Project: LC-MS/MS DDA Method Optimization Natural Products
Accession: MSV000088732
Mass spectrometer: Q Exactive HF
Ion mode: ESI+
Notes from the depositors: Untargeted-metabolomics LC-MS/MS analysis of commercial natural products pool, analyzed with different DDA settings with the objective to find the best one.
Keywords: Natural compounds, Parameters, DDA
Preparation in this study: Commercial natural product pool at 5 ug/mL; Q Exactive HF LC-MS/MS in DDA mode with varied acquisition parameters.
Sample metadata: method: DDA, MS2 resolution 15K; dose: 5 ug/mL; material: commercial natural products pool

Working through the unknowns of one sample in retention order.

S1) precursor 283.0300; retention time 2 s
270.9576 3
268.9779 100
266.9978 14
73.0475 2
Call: Reads as inorganic or metal-containing ion.

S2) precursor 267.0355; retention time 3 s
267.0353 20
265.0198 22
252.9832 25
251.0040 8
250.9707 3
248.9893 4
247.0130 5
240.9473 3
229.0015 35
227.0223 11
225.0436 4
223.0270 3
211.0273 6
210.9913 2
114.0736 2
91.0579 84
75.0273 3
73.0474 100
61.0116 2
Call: Reads as metal adduct ion. This scan alone may not settle the call.

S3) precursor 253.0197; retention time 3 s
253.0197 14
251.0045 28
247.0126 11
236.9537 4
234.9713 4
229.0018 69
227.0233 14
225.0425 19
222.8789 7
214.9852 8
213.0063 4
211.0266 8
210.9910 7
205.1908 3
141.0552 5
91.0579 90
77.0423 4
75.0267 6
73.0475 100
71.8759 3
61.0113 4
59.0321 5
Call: Reads as iron adduct ion (FeC7H17O4S+).

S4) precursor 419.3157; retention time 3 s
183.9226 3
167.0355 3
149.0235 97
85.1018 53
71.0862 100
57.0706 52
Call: C26H43O4+; most likely C26H42O4 as [M+H]+. No structure assigned. Likely class: Benzene and substituted derivatives.
Fragment ions: 57.0706 = C4H9+ | 71.0862 = C5H11+ | 85.1018 = C6H13+ | 149.0235 = C8H5O3+
Possible structures for C26H42O4 [M+H]+ (probability): Diisononyl phthalate, CC(C)CCCCCCOC(=O)c1ccccc1C(=O)OCCCCCCC(C)C: 30% | Bis(3,5,5-trimethylhexyl) phthalate, CC(CCOC(=O)c1ccccc1C(=O)OCCC(C)CC(C)(C)C)CC(C)(C)C: 5% | bis(2,4-dimethylheptyl) benzene-1,2-dicarboxylate, CCCC(C)CC(C)COC(=O)c1ccccc1C(=O)OCC(C)CC(C)CCC: 3% | not listed: 62%

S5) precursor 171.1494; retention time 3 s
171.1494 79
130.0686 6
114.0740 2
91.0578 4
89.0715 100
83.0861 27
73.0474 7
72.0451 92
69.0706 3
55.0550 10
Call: C9H19N2O+; most likely C9H18N2O as [M+H]+. No structure assigned.
Fragment ions: 55.0550 = C4H7+ | 72.0451 = C3H6NO+ | 83.0861 = C6H11+ | 89.0715 = C3H9N2O+ | 171.1494 = C9H19N2O+ precursor
Possible structures for C9H18N2O [M+H]+ (probability): 3-Cyclohexyl-1,1-dimethylurea, CN(C)C(=O)NC1CCCCC1: 14% | not listed: 86%

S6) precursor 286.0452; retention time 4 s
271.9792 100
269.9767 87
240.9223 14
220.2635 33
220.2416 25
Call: Reads as inorganic or metal-containing ion.

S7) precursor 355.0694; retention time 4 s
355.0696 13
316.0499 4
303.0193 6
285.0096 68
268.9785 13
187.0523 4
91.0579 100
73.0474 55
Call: Reads as siloxane background ion.

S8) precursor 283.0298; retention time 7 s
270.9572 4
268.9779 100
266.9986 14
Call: Reads as inorganic or metal-containing ion.
